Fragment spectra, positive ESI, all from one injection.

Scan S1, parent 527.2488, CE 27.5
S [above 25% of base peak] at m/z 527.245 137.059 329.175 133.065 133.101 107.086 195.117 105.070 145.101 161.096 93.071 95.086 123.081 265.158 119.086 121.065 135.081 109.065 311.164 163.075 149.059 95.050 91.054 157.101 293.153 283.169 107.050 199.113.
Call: Small ions: 161.096 C11H13O+, 157.101 C12H13+, 145.101 C11H13+, 135.081 C9H11O+, 133.101 C10H13+, 133.065 C9H9O+, 123.081 C8H11O+, 121.065 C8H9O+, 119.086 C9H11+, 109.065 C7H9O+, 107.086 C8H11+, 95.086 C7H11+, 95.050 C6H7O+, 91.054 C7H7+. Often a marker: 91.054 (benzyl or tropylium); isomers are possible.

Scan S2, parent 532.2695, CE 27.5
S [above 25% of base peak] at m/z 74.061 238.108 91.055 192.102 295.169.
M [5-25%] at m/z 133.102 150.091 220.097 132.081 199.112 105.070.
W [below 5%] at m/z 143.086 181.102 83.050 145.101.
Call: Small ions: 150.091 C9H12NO+, 133.102 C10H13+, 132.081 C9H10N+, 105.070 C8H9+, 91.055 C7H7+. Often a marker: 91.055 (benzyl or tropylium); isomers are possible.

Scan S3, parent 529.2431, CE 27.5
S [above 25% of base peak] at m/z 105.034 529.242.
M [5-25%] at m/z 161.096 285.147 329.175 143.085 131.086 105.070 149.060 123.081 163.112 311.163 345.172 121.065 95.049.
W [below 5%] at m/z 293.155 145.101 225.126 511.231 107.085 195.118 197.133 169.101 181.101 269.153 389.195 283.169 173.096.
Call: Likely formula C29H36O9 ([M+H]+, ion C29H37O9+). (p = 0.82).
Peaks:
- m/z 95.049 C6H7O+
- m/z 105.034 C7H5O+
- m/z 105.070 C8H9+
- m/z 107.085 C8H11+
- m/z 121.065 C8H9O+
- m/z 123.081 C8H11O+
- m/z 131.086 C10H11+
- m/z 143.085 C11H11+
- m/z 145.101 C11H13+
- m/z 149.060 C9H9O2+
- m/z 161.096 C11H13O+
- m/z 163.112 C11H15O+
- m/z 169.101 C13H13+
- m/z 173.096 C12H13O+
- m/z 181.101 C14H13+
- m/z 195.118 C15H15+
- m/z 197.133 C15H17+
- m/z 269.153 C18H21O2+
- m/z 283.169 C19H23O2+
- m/z 293.155 C20H21O2+
- m/z 329.175 C20H25O4+
- m/z 389.195 C22H29O6+
- m/z 529.242 precursor

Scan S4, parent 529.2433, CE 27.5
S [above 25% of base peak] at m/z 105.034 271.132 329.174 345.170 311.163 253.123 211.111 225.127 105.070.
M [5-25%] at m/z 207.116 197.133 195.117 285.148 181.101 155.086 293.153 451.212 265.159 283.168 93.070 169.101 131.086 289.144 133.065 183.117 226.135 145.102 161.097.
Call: Likely formula C29H36O9 ([M+H]+, ion C29H37O9+). (p = 0.82).
Peaks:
- m/z 93.070 C7H9+
- m/z 105.034 C7H5O+
- m/z 105.070 C8H9+
- m/z 131.086 C10H11+
- m/z 133.065 C9H9O+
- m/z 145.102 C11H13+
- m/z 155.086 C12H11+
- m/z 161.097 C11H13O+
- m/z 169.101 C13H13+
- m/z 181.101 C14H13+
- m/z 183.117 C14H15+
- m/z 195.117 C15H15+
- m/z 197.133 C15H17+
- m/z 207.116 C16H15+
- m/z 211.111 C15H15O+
- m/z 225.127 C16H17O+
- m/z 253.123 C17H17O2+
- m/z 265.159 C19H21O+
- m/z 285.148 C18H21O3+
- m/z 289.144 C17H21O4+
- m/z 293.153 C20H21O2+
- m/z 329.174 C20H25O4+
- m/z 345.170 C20H25O5+
- m/z 451.212 C27H31O6+ loss of C2H6O3

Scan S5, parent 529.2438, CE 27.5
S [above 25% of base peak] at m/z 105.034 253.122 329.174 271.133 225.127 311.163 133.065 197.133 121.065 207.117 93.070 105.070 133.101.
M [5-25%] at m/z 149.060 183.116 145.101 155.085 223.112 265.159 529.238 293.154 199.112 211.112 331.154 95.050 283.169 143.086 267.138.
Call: Likely formula C29H36O9 ([M+H]+, ion C29H37O9+). (p = 0.83).
Peaks:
- m/z 93.070 C7H9+
- m/z 95.050 C6H7O+
- m/z 105.034 C7H5O+
- m/z 105.070 C8H9+
- m/z 121.065 C8H9O+
- m/z 133.065 C9H9O+
- m/z 133.101 C10H13+
- m/z 143.086 C11H11+
- m/z 145.101 C11H13+
- m/z 149.060 C9H9O2+
- m/z 155.085 C12H11+
- m/z 183.116 C14H15+
- m/z 197.133 C15H17+
- m/z 199.112 C14H15O+
- m/z 207.117 C16H15+
- m/z 211.112 C15H15O+
- m/z 223.112 C16H15O+
- m/z 225.127 C16H17O+
- m/z 253.122 C17H17O2+
- m/z 265.159 C19H21O+
- m/z 267.138 C18H19O2+
- m/z 271.133 C17H19O3+
- m/z 283.169 C19H23O2+
- m/z 293.154 C20H21O2+
- m/z 331.154 C19H23O5+
- m/z 529.238 precursor

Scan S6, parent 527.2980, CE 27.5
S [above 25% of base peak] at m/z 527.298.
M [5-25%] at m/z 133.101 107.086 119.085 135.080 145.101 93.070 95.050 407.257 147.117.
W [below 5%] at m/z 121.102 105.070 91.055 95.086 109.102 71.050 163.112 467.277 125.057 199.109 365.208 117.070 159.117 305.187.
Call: Ion formula probably C29H44NaO7+. (p = 0.60).
Peaks:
- m/z 71.050 C4H7O+
- m/z 91.055 C7H7+
- m/z 93.070 C7H9+
- m/z 95.050 C6H7O+
- m/z 95.086 C7H11+
- m/z 105.070 C8H9+
- m/z 107.086 C8H11+
- m/z 109.102 C8H13+
- m/z 117.070 C9H9+
- m/z 119.085 C9H11+
- m/z 121.102 C9H13+
- m/z 125.057 C5H10NaO2+
- m/z 133.101 C10H13+
- m/z 135.080 C9H11O+
- m/z 145.101 C11H13+
- m/z 147.117 C11H15+
- m/z 159.117 C12H15+
- m/z 163.112 C11H15O+
- m/z 199.109 C12H16NaO+
- m/z 407.257 C25H36NaO3+
- m/z 467.277 C27H40NaO5+ loss of C2H4O2
- m/z 527.298 precursor

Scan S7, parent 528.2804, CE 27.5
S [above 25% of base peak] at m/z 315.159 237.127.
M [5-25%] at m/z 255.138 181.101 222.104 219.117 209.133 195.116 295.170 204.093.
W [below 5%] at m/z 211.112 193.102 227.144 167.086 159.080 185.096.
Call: Likely formula C26H38O10 ([M+NH4]+, ion C26H42NO10+). Likely class: Prenol lipids. (p = 0.94).
Peaks:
- m/z 159.080 C11H11O+
- m/z 167.086 C13H11+
- m/z 181.101 C14H13+
- m/z 185.096 C13H13O+
- m/z 193.102 C15H13+
- m/z 209.133 C16H17+
- m/z 211.112 C15H15O+
- m/z 219.117 C17H15+
- m/z 222.104 C16H14O+•
- m/z 227.144 C16H19O+
- m/z 237.127 C17H17O+
- m/z 255.138 C17H19O2+

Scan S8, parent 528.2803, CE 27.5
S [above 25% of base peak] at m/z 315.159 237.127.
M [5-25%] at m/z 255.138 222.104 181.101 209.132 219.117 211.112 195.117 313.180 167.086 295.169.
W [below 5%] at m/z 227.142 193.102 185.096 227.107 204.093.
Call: Likely formula C26H38O10 ([M+NH4]+, ion C26H42NO10+). (p = 0.94).
Peaks:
- m/z 167.086 C13H11+
- m/z 181.101 C14H13+
- m/z 185.096 C13H13O+
- m/z 193.102 C15H13+
- m/z 195.117 C15H15+
- m/z 209.132 C16H17+
- m/z 211.112 C15H15O+
- m/z 219.117 C17H15+
- m/z 222.104 C16H14O+•
- m/z 227.107 C15H15O2+
- m/z 227.142 C16H19O+
- m/z 237.127 C17H17O+
- m/z 255.138 C17H19O2+

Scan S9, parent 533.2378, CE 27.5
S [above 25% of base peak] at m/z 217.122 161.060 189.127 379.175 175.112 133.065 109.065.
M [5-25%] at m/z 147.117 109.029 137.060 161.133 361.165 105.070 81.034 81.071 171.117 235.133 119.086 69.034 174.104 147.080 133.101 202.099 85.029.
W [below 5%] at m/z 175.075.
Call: Likely formula C28H36O10 ([M+H]+, ion C28H37O10+). (p = 0.75).
Possible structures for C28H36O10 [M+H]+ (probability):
- Nomilinic acid, CC(=O)OC(CC(=O)O)C1(C)C(C(C)(C)O)CC(=O)C2(C)C1CCC1(C)C(c3ccoc3)OC(=O)C3OC312: 20%
- CC(=O)OC(C)(C)C1C(=O)CC2(C)C(CCC3(C)C(c4ccoc4)OC(=O)C4OC432)C1(C)C(O)CC(=O)O: 3%
- not listed: 77%
Peaks:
- m/z 69.034 C4H5O+
- m/z 81.034 C5H5O+
- m/z 81.071 C6H9+
- m/z 85.029 C4H5O2+
- m/z 105.070 C8H9+
- m/z 109.029 C6H5O2+
- m/z 109.065 C7H9O+
- m/z 119.086 C9H11+
- m/z 133.065 C9H9O+
- m/z 133.101 C10H13+
- m/z 137.060 C8H9O2+
- m/z 147.080 C10H11O+
- m/z 147.117 C11H15+
- m/z 161.060 C10H9O2+
- m/z 161.133 C12H17+
- m/z 171.117 C13H15+
- m/z 175.075 C11H11O2+
- m/z 175.112 C12H15O+
- m/z 189.127 C13H17O+
- m/z 217.122 C14H17O2+
- m/z 235.133 C14H19O3+
- m/z 361.165 C20H25O6+
- m/z 379.175 C20H27O7+

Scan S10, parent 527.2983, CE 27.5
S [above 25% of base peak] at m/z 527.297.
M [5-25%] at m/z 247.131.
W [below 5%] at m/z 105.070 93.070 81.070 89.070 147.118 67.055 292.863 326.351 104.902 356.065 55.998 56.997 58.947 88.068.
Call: Ion formula probably C29H44NaO7+. (p = 0.68).
Peaks:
- m/z 56.997 C2HO2+
- m/z 67.055 C5H7+
- m/z 81.070 C6H9+
- m/z 93.070 C7H9+
- m/z 105.070 C8H9+
- m/z 147.118 C11H15+
- m/z 247.131 C13H20NaO3+
- m/z 527.297 precursor

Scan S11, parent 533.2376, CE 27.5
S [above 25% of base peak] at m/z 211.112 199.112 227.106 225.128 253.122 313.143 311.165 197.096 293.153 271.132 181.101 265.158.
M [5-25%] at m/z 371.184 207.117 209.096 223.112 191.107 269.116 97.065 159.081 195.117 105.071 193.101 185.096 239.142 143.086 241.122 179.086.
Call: Ion formula probably C28H37O10+. (p = 0.58).
Peaks:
- m/z 97.065 C6H9O+
- m/z 105.071 C8H9+
- m/z 143.086 C11H11+
- m/z 159.081 C11H11O+
- m/z 179.086 C14H11+
- m/z 181.101 C14H13+
- m/z 185.096 C13H13O+
- m/z 191.107 C12H15O2+
- m/z 193.101 C15H13+
- m/z 195.117 C15H15+
- m/z 197.096 C14H13O+
- m/z 199.112 C14H15O+
- m/z 207.117 C16H15+
- m/z 209.096 C15H13O+
- m/z 211.112 C15H15O+
- m/z 223.112 C16H15O+
- m/z 225.128 C16H17O+
- m/z 227.106 C15H15O2+
- m/z 241.122 C16H17O2+
- m/z 253.122 C17H17O2+
- m/z 265.158 C19H21O+
- m/z 271.132 C17H19O3+
- m/z 293.153 C20H21O2+
- m/z 311.165 C20H23O3+

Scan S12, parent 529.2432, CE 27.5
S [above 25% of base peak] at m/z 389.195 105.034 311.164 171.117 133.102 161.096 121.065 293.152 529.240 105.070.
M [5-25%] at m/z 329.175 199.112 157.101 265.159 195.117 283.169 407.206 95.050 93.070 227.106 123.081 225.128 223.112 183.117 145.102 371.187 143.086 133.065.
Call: Likely formula C29H36O9 ([M+H]+, ion C29H37O9+). (p = 0.81).
Peaks:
- m/z 93.070 C7H9+
- m/z 95.050 C6H7O+
- m/z 105.034 C7H5O+
- m/z 105.070 C8H9+
- m/z 121.065 C8H9O+
- m/z 123.081 C8H11O+
- m/z 133.065 C9H9O+
- m/z 133.102 C10H13+
- m/z 143.086 C11H11+
- m/z 145.102 C11H13+
- m/z 157.101 C12H13+
- m/z 161.096 C11H13O+
- m/z 171.117 C13H15+
- m/z 183.117 C14H15+
- m/z 195.117 C15H15+
- m/z 199.112 C14H15O+
- m/z 223.112 C16H15O+
- m/z 225.128 C16H17O+
- m/z 227.106 C15H15O2+
- m/z 265.159 C19H21O+
- m/z 283.169 C19H23O2+
- m/z 311.164 C20H23O3+
- m/z 329.175 C20H25O4+
- m/z 389.195 C22H29O6+
- m/z 407.206 C22H31O7+
- m/z 529.240 precursor

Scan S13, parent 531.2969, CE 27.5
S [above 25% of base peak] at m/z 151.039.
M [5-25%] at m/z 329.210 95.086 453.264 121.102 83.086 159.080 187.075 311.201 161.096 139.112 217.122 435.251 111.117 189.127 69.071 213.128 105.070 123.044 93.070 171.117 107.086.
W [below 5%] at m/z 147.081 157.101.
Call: Ion formula probably C31H39N4O4+. (p = 0.60).
Peaks:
- m/z 69.071 C5H9+
- m/z 83.086 C6H11+
- m/z 93.070 C7H9+
- m/z 95.086 C7H11+
- m/z 105.070 C8H9+
- m/z 107.086 C8H11+
- m/z 111.117 C8H15+
- m/z 121.102 C9H13+
- m/z 123.044 C7H7O2+
- m/z 139.112 C9H15O+
- m/z 147.081 C10H11O+
- m/z 151.039 C8H7O3+
- m/z 157.101 C12H13+
- m/z 159.080 C11H11O+
- m/z 161.096 C11H13O+
- m/z 171.117 C13H15+
- m/z 187.075 C12H11O2+
- m/z 189.127 C13H17O+
- m/z 213.128 C15H17O+
- m/z 217.122 C14H17O2+
- m/z 311.201 C21H27O2+
- m/z 453.264 C26H35N3O4+•

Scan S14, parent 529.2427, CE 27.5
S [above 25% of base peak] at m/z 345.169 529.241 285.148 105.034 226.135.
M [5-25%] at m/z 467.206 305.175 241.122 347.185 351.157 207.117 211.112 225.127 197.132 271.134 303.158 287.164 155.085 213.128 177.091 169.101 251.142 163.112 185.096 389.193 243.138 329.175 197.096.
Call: Small ions: 163.112 C11H15O+, 155.085 C12H11+.

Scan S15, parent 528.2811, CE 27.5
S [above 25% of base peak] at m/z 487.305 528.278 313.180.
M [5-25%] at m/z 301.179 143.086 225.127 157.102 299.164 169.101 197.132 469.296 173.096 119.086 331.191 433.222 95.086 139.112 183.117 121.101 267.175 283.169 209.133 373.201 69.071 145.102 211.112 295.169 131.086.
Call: Small ions: 169.101 C13H13+, 145.102 C11H13+, 143.086 C11H11+, 139.112 C9H15O+, 131.086 C10H11+, 121.101 C9H13+, 119.086 C9H11+, 95.086 C7H11+.

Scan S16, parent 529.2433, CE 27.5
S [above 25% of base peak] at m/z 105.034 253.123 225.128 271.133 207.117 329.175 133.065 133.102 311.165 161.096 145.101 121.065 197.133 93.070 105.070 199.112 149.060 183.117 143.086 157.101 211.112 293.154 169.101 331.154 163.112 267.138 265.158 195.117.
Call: Likely formula C29H36O9 ([M+H]+, ion C29H37O9+). (p = 0.83).
Peaks:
- m/z 93.070 C7H9+
- m/z 105.034 C7H5O+
- m/z 105.070 C8H9+
- m/z 121.065 C8H9O+
- m/z 133.065 C9H9O+
- m/z 133.102 C10H13+
- m/z 143.086 C11H11+
- m/z 145.101 C11H13+
- m/z 149.060 C9H9O2+
- m/z 157.101 C12H13+
- m/z 161.096 C11H13O+
- m/z 163.112 C11H15O+
- m/z 169.101 C13H13+
- m/z 183.117 C14H15+
- m/z 195.117 C15H15+
- m/z 197.133 C15H17+
- m/z 199.112 C14H15O+
- m/z 207.117 C16H15+
- m/z 211.112 C15H15O+
- m/z 225.128 C16H17O+
- m/z 253.123 C17H17O2+
- m/z 265.158 C19H21O+
- m/z 267.138 C18H19O2+
- m/z 271.133 C17H19O3+
- m/z 293.154 C20H21O2+
- m/z 311.165 C20H23O3+
- m/z 329.175 C20H25O4+
- m/z 331.154 C19H23O5+

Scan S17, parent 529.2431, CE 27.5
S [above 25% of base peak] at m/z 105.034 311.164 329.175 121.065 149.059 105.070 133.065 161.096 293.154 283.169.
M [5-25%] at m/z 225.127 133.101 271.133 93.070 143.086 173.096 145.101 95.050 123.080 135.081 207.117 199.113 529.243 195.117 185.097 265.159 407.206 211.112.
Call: Likely formula C29H36O9 ([M+H]+, ion C29H37O9+). (p = 0.84).
Peaks:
- m/z 93.070 C7H9+
- m/z 95.050 C6H7O+
- m/z 105.034 C7H5O+
- m/z 105.070 C8H9+
- m/z 121.065 C8H9O+
- m/z 123.080 C8H11O+
- m/z 133.065 C9H9O+
- m/z 133.101 C10H13+
- m/z 135.081 C9H11O+
- m/z 143.086 C11H11+
- m/z 145.101 C11H13+
- m/z 149.059 C9H9O2+
- m/z 161.096 C11H13O+
- m/z 173.096 C12H13O+
- m/z 185.097 C13H13O+
- m/z 195.117 C15H15+
- m/z 199.113 C14H15O+
- m/z 207.117 C16H15+
- m/z 211.112 C15H15O+
- m/z 225.127 C16H17O+
- m/z 265.159 C19H21O+
- m/z 271.133 C17H19O3+
- m/z 283.169 C19H23O2+
- m/z 293.154 C20H21O2+
- m/z 311.164 C20H23O3+
- m/z 329.175 C20H25O4+
- m/z 407.206 C22H31O7+
- m/z 529.243 precursor

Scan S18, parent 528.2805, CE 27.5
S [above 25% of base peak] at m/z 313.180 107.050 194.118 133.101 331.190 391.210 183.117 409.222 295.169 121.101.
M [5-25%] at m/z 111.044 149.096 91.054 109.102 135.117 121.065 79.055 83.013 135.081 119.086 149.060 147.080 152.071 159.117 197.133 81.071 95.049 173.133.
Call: Composition C26H42NO10+; not identified further. (p = 1.00).
Peaks:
- m/z 79.055 C6H7+
- m/z 81.071 C6H9+
- m/z 83.013 C4H3O2+
- m/z 91.054 C7H7+
- m/z 95.049 C6H7O+
- m/z 107.050 C7H7O+
- m/z 109.102 C8H13+
- m/z 111.044 C6H7O2+
- m/z 119.086 C9H11+
- m/z 121.065 C8H9O+
- m/z 121.101 C9H13+
- m/z 133.101 C10H13+
- m/z 135.081 C9H11O+
- m/z 135.117 C10H15+
- m/z 147.080 C10H11O+
- m/z 149.060 C9H9O2+
- m/z 149.096 C10H13O+
- m/z 152.071 C8H10NO2+
- m/z 159.117 C12H15+
- m/z 173.133 C13H17+
- m/z 183.117 C14H15+
- m/z 194.118 C11H16NO2+
- m/z 197.133 C15H17+
- m/z 331.190 C20H27O4+
- m/z 409.222 C22H33O7+

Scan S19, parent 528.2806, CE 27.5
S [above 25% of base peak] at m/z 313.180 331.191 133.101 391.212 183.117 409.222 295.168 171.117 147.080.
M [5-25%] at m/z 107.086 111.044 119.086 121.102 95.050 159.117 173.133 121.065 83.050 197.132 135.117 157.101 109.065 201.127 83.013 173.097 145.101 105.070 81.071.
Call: Likely formula C26H38O10 ([M+NH4]+, ion C26H42NO10+). (p = 0.98).
Peaks:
- m/z 81.071 C6H9+
- m/z 83.013 C4H3O2+
- m/z 83.050 C5H7O+
- m/z 95.050 C6H7O+
- m/z 105.070 C8H9+
- m/z 107.086 C8H11+
- m/z 109.065 C7H9O+
- m/z 111.044 C6H7O2+
- m/z 119.086 C9H11+
- m/z 121.065 C8H9O+
- m/z 121.102 C9H13+
- m/z 133.101 C10H13+
- m/z 135.117 C10H15+
- m/z 145.101 C11H13+
- m/z 147.080 C10H11O+
- m/z 157.101 C12H13+
- m/z 159.117 C12H15+
- m/z 171.117 C13H15+
- m/z 173.097 C12H13O+
- m/z 173.133 C13H17+
- m/z 183.117 C14H15+
- m/z 197.132 C15H17+
- m/z 201.127 C14H17O+
- m/z 331.191 C20H27O4+
- m/z 391.212 C22H31O6+
- m/z 409.222 C22H33O7+

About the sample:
Source given for the study: Taxus wallichiana var. chinensis
MS platform: Q Exactive
Dataset: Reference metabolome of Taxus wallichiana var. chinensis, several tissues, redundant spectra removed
